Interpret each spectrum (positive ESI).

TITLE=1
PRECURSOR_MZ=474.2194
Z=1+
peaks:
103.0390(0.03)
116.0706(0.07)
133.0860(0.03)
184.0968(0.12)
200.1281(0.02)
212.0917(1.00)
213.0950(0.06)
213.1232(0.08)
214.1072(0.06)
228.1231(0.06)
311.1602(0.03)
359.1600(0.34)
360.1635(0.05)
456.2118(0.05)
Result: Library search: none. No confident formula. Low-mass fragments fit 116.0706 C5H10NO2+. Retention 221 s.

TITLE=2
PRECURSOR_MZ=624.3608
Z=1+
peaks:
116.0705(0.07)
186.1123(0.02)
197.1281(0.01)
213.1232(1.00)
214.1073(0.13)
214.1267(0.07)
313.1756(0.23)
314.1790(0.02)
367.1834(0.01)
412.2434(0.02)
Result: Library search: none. No confident formula. Low-mass fragments fit 116.0705 C5H10NO2+. Retention 211 s.

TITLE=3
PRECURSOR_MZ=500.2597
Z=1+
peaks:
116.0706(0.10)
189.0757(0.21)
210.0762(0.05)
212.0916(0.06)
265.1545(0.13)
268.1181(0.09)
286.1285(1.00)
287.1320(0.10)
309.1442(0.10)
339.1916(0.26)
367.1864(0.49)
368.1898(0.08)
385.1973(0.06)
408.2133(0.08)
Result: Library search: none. Tentative formulas, best first: C23H38N3O9+ (96% of fragment height). Low-mass fragments fit 116.0706 C5H10NO2+. Retention 171 s.

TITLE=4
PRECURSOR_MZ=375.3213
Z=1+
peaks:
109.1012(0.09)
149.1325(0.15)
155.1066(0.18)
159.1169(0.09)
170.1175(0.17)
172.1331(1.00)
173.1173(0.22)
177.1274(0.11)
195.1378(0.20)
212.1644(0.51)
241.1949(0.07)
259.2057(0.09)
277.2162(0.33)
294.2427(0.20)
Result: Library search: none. Tentative formulas, best first: C20H43N2O4+ (73% of fragment height). Low-mass fragments fit 173.1173 C9H17O3+, 172.1331 C9H18NO2+, 170.1175 C9H16NO2+, 159.1169 C12H15+, 155.1066 C9H15O2+, 149.1325 C11H17+, 109.1012 C8H13+. Retention 259 s.

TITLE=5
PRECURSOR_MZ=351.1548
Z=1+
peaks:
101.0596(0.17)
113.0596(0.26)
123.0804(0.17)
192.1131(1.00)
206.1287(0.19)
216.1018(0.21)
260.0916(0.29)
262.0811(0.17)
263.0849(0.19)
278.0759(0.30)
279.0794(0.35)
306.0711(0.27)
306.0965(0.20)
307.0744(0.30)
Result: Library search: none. No confident formula. Neutral losses: C2H7N to 306.0965, C3H9NO2 to 260.0916. Low-mass fragments fit 123.0804 C8H11O+, 113.0596 C6H9O2+, 101.0596 C5H9O2+. Retention 259 s.

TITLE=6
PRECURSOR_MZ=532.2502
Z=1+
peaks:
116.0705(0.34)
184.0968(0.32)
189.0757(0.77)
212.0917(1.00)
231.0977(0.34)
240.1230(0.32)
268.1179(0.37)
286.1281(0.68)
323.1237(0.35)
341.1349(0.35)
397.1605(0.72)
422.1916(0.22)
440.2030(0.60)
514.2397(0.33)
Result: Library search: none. Tentative formulas, best first: C23H38N3O11+ (100% of fragment height). Neutral losses: H2O to 514.2397. Low-mass fragments fit 116.0705 C5H10NO2+. Retention 161 s.

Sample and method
Source: Streptomyces sp. BK674
MS platform: Q Exactive
Preparation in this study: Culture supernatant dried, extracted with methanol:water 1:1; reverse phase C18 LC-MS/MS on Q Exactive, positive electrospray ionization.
This injection: method: C18 reverse phase, positive mode, Q Exactive; material: culture supernatant; strain: Streptomyces sp. BK674; extract: methanol-water (1:1); medium: R2A
Project: Populus trees 153 microbial isolates
MassIVE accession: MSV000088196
